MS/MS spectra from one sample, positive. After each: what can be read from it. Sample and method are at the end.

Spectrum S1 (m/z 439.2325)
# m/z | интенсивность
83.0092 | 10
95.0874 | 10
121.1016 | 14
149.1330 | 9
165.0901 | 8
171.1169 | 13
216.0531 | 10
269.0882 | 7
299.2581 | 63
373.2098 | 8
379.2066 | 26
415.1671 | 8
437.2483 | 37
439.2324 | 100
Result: By mass alone: 149.1330 C11H17+, 121.1016 C9H13+. No formula scored well. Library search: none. RT 257 s.

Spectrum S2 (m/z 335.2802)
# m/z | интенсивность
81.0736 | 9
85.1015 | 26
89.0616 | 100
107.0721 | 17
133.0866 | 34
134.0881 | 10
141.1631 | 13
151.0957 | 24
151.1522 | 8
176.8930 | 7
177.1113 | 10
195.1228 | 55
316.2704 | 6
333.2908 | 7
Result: Tentative composition C18H39O5+. This spectrum alone may not be enough to confirm it. RT 269 s.

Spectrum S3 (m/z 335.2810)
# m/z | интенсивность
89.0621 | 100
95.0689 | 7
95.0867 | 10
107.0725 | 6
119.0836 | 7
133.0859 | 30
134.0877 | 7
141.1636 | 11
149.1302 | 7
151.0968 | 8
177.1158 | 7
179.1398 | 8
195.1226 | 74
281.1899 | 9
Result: Tentative composition C18H39O5+. RT 267 s.

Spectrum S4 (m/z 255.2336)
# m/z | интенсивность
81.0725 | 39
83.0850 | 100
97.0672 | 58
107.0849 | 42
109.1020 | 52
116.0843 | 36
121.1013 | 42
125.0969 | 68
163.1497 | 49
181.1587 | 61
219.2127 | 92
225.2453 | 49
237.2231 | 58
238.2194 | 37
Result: Tentative composition C16H31O2+. RT 272 s.

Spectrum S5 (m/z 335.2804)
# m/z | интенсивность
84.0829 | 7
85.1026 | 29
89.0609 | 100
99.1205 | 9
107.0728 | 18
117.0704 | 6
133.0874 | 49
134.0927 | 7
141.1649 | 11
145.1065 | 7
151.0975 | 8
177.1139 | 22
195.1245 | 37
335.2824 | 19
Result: [M+H]+ of C18H38O5; a weak lead is 2-[2-[2-(2-decoxyethoxy)ethoxy]ethoxy]ethanol, CCCCCCCCCCOCCOCCOCCOCCO or something close to it. Class: Organooxygen compounds. RT 271 s.
Chance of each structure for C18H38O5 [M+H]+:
  2-[2-[2-(2-decoxyethoxy)ethoxy]ethoxy]ethanol, CCCCCCCCCCOCCOCCOCCOCCO, p=53%
  2-[2-[2-[2-(3-methylnonoxy)ethoxy]ethoxy]ethoxy]ethanol, CCCCCCC(C)CCOCCOCCOCCOCCO, p=6%
  2-[2-[2-[2-(2-methylnonoxy)ethoxy]ethoxy]ethoxy]ethanol, CCCCCCCC(C)COCCOCCOCCOCCO, p=3%
  other, p=38%
Peak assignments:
  335.2824 C18H39O5+ precursor
  195.1245 C8H19O5+
  151.0975 C6H15O4+
  141.1649 C10H21+
  117.0704 C9H9+
  85.1026 C6H13+

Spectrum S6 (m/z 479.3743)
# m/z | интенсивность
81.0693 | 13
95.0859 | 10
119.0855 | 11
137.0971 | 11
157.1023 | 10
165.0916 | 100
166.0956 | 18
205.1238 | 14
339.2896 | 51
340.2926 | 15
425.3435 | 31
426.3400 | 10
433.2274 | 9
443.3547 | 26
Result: [M+H]+ of C29H50O5; a weak lead is CCC(O)C(O)CCC(C)(O)CCCC(C)CCCC1(C)CCc2c(C)c(O)c(C)c(C)c2O1 or something close to it. Class: Prenol lipids. RT 279 s.
Chance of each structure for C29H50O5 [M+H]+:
  Cc1c(C)c2c(c(C)c1O)CCC(C)(CCCC(C)CCCC(C)(O)CCC(O)C(C)(C)O)O2, p=30%
  Cc1c(C)c2c(c(C)c1O)CCC(C)(CCCC(CO)CCCC(CO)CCCC(C)CO)O2, p=18%
  CCC(O)C(O)CCC(C)(O)CCCC(C)CCCC1(C)CCc2c(C)c(O)c(C)c(C)c2O1, p=9%
  CC1=C(CCC(C)(O)CCCC(C)CCCC(C)CCCC(C)C)C(=O)C(CO)=C(CO)C1=O, p=3%
  other, p=40%
Peak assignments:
  443.3547 C29H47O3+ loss of 2 H2O
  425.3435 C29H45O2+ loss of 3 H2O
  339.2896 C21H39O3+
  205.1238 C13H17O2+
  165.0916 C10H13O2+
  157.1023 C12H13+
  137.0971 C9H13O+
  119.0855 C9H11+
  95.0859 C7H11+

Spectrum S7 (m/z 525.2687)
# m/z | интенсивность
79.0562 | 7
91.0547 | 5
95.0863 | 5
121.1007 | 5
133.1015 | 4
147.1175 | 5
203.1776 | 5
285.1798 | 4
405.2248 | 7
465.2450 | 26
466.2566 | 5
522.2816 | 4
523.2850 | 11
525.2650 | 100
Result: By mass alone: 147.1175 C11H15+, 133.1015 C10H13+, 95.0863 C7H11+, 91.0547 C7H7+. No formula scored well. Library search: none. RT 261 s.

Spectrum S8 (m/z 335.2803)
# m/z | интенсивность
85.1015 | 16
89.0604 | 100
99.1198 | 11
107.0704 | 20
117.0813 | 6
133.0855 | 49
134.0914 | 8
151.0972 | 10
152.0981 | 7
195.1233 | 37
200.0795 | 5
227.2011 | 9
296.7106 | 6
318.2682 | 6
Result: By mass alone: 107.0704 C4H11O3+, 89.0604 C4H9O2+, 85.1015 C6H13+. No formula scored well. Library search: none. RT 272 s.

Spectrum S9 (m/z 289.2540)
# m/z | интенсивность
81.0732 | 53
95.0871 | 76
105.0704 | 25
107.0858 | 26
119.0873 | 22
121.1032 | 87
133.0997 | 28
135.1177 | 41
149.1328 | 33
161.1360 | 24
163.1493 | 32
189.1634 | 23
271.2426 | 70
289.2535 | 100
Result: The ion is C20H33O+. Some main peaks are unassigned, so the spectrum may be mixed. RT 281 s.

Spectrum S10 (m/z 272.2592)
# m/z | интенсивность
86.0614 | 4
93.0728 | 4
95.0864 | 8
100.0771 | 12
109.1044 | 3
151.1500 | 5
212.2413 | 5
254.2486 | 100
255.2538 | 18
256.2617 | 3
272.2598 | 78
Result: The ion is C16H34NO2+. This scan alone may not settle the call. RT 260 s.
Chance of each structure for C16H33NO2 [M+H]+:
  N-dodecyl-N-(2-hydroxyethyl)acetamide, CCCCCCCCCCCCN(CCO)C(C)=O, p=18%
  other, p=82%
Peak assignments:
  272.2598 C16H34NO2+ precursor
  254.2486 C16H32NO+ loss of H2O
  100.0771 C5H10NO+
  95.0864 C7H11+
  86.0614 C4H8NO+

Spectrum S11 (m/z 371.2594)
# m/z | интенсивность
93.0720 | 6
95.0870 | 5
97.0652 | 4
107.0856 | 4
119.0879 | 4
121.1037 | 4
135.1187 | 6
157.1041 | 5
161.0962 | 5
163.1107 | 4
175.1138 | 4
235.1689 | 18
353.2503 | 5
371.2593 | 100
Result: The ion is C24H35O3+. This scan alone may not settle the call. RT 277 s.

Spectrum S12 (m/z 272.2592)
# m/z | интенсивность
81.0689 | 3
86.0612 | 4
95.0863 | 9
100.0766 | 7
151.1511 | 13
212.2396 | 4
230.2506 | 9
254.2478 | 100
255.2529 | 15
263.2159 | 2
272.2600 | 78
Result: Ion C16H34NO2+, likely [M+H]+ of C16H33NO2; structure open. This scan alone may not settle the call. RT 261 s.
Chance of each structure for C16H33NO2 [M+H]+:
  N-dodecyl-N-(2-hydroxyethyl)acetamide, CCCCCCCCCCCCN(CCO)C(C)=O, p=18%
  other, p=82%
Peak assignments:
  272.2600 C16H34NO2+ precursor
  254.2478 C16H32NO+ loss of H2O
  212.2396 C14H30N+ loss of C2H4O2
  100.0766 C5H10NO+
  95.0863 C7H11+

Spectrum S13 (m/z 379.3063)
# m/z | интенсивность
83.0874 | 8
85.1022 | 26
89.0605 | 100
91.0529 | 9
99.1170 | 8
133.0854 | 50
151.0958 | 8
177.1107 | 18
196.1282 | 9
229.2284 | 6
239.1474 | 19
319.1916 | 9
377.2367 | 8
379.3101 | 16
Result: Tentative composition C20H43O6+. This scan alone may not settle the call. RT 270 s.
Chance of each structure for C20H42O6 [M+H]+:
  2-[2-[2-[2-(2-decoxyethoxy)ethoxy]ethoxy]ethoxy]ethanol, CCCCCCCCCCOCCOCCOCCOCCOCCO, p=28%
  CC(C)CCCCCCCOCCOCCOCCOCCOCCO, p=9%
  CCCCCCC(C)CCOCCOCCOCCOCCOCCO, p=3%
  CCCCCCCCCCC(O)COCCOCCOCCOCCO, p=3%
  other, p=57%
Peak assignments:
  379.3101 C20H43O6+ precursor
  99.1170 C7H15+
  89.0605 C4H9O2+
  85.1022 C6H13+

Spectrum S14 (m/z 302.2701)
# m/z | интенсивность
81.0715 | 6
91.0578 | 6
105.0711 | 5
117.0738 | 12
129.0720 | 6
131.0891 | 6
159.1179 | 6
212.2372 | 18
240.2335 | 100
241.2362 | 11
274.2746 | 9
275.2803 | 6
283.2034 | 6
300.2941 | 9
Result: Ion C17H36NO3+, likely [M+H]+ of C17H35NO3; structure open. RT 278 s.
Chance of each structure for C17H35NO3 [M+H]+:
  N-[3-(2-hydroxyethoxy)propyl]dodecanamide, CCCCCCCCCCCC(=O)NCCCOCCO, p=31%
  other, p=69%
Peak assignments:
  274.2746 C16H36NO2+ loss of CO
  240.2335 C15H30NO+ loss of C2H6O2
  212.2372 C14H30N+ loss of C3H6O3
  159.1179 C12H15+
  105.0711 C8H9+

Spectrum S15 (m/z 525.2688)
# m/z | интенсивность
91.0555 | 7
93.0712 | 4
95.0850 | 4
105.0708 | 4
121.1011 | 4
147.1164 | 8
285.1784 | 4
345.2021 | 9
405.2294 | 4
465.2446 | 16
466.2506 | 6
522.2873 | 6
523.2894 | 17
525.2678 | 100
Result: By mass alone: 121.1011 C9H13+, 105.0708 C8H9+, 93.0712 C7H9+, 91.0555 C7H7+. No formula scored well. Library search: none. RT 261 s.

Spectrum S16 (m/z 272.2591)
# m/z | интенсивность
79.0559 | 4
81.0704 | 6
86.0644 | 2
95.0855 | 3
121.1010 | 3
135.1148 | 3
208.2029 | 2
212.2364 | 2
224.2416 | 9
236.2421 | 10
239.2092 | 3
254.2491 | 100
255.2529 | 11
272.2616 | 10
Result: Ion C16H34NO2+, likely [M+H]+ of C16H33NO2; structure open. This scan alone may not settle the call. RT 275 s.
Chance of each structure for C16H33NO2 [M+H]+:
  N-dodecyl-N-(2-hydroxyethyl)acetamide, CCCCCCCCCCCCN(CCO)C(C)=O, p=13%
  CC(=O)NCCCCCCCCCCCCCCO (in silico), p=3%
  other, p=84%
Peak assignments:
  272.2616 C16H34NO2+ precursor
  254.2491 C16H32NO+ loss of H2O
  81.0704 C6H9+

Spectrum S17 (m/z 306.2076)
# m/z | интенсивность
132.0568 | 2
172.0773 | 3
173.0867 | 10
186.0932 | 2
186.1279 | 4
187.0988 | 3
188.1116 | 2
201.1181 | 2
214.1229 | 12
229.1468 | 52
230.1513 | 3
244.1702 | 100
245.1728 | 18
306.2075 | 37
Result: Ion C18H28NO3+, likely [M+H]+ of C18H27NO3; structure open. RT 257 s.
Peak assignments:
  306.2075 C18H28NO3+ precursor
  244.1702 C16H22NO+ loss of C2H6O2
  229.1468 C15H19NO+•

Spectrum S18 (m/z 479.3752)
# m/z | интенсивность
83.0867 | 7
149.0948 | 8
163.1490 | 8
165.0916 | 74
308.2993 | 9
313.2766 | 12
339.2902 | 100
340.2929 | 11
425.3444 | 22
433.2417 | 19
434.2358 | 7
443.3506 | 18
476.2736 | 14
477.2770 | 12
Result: Tentative composition C29H51O5+. RT 279 s.
Peak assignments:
  425.3444 C29H45O2+ loss of 3 H2O
  339.2902 C21H39O3+
  313.2766 C19H37O3+
  165.0916 C10H13O2+
  163.1490 C12H19+
  83.0867 C6H11+

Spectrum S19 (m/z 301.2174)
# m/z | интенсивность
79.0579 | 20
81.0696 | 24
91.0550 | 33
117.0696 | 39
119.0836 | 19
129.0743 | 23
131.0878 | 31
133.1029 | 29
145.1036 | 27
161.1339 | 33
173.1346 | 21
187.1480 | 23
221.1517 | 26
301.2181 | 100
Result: The ion is C20H29O2+. RT 267 s.

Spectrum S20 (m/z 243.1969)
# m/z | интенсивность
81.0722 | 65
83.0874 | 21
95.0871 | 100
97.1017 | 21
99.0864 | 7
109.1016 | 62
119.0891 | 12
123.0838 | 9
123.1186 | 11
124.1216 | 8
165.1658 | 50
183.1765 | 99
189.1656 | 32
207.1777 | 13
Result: Neutral losses: 3 H2O to 189.1656, C2H4O2 to 183.1765. By mass alone: 109.1016 C8H13+, 97.1017 C7H13+. No formula scored well. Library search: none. RT 273 s.

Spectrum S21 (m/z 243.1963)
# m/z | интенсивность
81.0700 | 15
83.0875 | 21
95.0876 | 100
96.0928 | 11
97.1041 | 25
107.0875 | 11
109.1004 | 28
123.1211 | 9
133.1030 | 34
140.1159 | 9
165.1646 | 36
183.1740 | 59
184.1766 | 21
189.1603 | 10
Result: The ion is C14H27O3+. This scan alone may not settle the call. Some main peaks are unassigned, so the spectrum may be mixed. RT 273 s.

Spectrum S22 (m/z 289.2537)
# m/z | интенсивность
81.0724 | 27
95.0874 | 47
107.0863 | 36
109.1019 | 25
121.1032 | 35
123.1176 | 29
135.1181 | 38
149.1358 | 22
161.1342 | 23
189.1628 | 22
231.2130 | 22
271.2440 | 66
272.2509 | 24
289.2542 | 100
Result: Ion C20H33O+, likely [M+H]+ of C20H32O; structure open. RT 282 s.
Peak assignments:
  289.2542 C20H33O+ precursor
  272.2509 C20H32+•
  271.2440 C20H31+ loss of H2O
  231.2130 C17H27+ loss of C3H6O
  161.1342 C12H17+
  135.1181 C10H15+
  123.1176 C9H15+
  109.1019 C8H13+
  107.0863 C8H11+

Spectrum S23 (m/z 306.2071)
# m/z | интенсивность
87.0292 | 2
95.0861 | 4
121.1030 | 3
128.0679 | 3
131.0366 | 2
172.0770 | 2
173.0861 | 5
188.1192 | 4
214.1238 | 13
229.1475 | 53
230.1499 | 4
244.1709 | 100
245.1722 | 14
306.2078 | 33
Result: Ion C18H28NO3+, likely [M+H]+ of C18H27NO3; structure open. RT 258 s.
Peak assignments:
  306.2078 C18H28NO3+ precursor
  244.1709 C16H22NO+ loss of C2H6O2
  229.1475 C15H19NO+•

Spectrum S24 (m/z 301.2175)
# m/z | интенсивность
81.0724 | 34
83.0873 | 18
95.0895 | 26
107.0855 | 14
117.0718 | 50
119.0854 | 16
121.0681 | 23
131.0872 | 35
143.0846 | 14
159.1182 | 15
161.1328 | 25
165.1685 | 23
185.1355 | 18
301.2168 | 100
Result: The ion is C20H29O2+. RT 260 s.

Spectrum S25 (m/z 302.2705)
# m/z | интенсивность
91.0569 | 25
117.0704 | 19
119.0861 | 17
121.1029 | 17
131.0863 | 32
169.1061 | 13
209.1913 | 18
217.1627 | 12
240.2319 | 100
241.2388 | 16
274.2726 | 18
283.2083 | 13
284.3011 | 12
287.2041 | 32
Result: Tentative composition C17H36NO3+. This scan alone may not settle the call. RT 282 s.

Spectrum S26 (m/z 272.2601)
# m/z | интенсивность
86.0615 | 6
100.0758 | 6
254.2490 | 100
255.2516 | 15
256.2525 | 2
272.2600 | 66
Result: Ion C16H34NO2+, likely [M+H]+ of C16H33NO2; structure open. RT 259 s.
Chance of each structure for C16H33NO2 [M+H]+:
  CCCCCCCCCCCCN1CCOC(O)C1 (in silico), p=11%
  other, p=89%
Peak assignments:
  272.2600 C16H34NO2+ precursor
  254.2490 C16H32NO+ loss of H2O
  100.0758 C5H10NO+
  86.0615 C4H8NO+

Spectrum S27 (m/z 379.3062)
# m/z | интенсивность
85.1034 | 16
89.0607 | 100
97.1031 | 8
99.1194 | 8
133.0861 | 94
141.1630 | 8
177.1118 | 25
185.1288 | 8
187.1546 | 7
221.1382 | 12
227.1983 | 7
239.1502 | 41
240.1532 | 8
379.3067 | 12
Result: Tentative composition C20H43O6+. This scan alone may not settle the call. RT 268 s.
Chance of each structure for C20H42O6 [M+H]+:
  2-[2-[2-[2-(2-decoxyethoxy)ethoxy]ethoxy]ethoxy]ethanol, CCCCCCCCCCOCCOCCOCCOCCOCCO, p=28%
  CC(C)CCCCCCCOCCOCCOCCOCCOCCO, p=9%
  CCCCCCC(C)CCOCCOCCOCCOCCOCCO, p=3%
  CCCCCCCCCCC(O)COCCOCCOCCOCCO, p=3%
  other, p=57%
Peak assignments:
  379.3067 C20H43O6+ precursor
  239.1502 C10H23O6+
  133.0861 C6H13O3+
  89.0607 C4H9O2+

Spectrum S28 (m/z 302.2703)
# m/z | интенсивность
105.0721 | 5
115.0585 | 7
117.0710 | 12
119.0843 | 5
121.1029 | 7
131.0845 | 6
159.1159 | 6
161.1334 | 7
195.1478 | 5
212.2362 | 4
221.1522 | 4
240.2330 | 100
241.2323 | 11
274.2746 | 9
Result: Ion C17H36NO3+, likely [M+H]+ of C17H35NO3; structure open. RT 277 s.
Chance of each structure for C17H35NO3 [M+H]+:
  N-[3-(2-hydroxyethoxy)propyl]dodecanamide, CCCCCCCCCCCC(=O)NCCCOCCO, p=38%
  other, p=62%
Peak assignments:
  274.2746 C16H36NO2+ loss of CO
  240.2330 C15H30NO+ loss of C2H6O2
  161.1334 C12H17+
  117.0710 C9H9+

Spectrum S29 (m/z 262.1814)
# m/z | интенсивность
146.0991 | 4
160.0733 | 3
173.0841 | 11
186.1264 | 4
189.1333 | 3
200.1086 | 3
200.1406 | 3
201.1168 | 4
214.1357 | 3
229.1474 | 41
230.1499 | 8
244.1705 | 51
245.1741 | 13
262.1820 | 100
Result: The ion is C16H24NO2+. This scan alone may not settle the call. RT 259 s.
Peak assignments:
  262.1820 C16H24NO2+ precursor
  244.1705 C16H22NO+ loss of H2O
  229.1474 C15H19NO+•
  200.1086 C13H14NO+ loss of C3H10O
  173.0841 C11H11NO+•

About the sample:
Organism or sample type: Homo sapiens
MS platform: maXis
Preparation in this study: Fecal extracts analysed by untargeted LC-MS/MS on a Bruker maXis qTOF mass spectrometer.
Run details: method: maXis qTOF LC-MS/MS; material: feces; plant types per week: fewer than 5
Title: Feature-Based Molecular Networking Workshop - American Gut subset with metadata for plant consumption
Tags: AMG, workshop, feature-based molecular networking
